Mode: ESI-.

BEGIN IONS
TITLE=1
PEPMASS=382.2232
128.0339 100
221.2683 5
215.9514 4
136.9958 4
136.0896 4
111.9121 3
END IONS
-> Best ion formula, uncertain: C20H32NO6-. This scan alone may not settle the call.
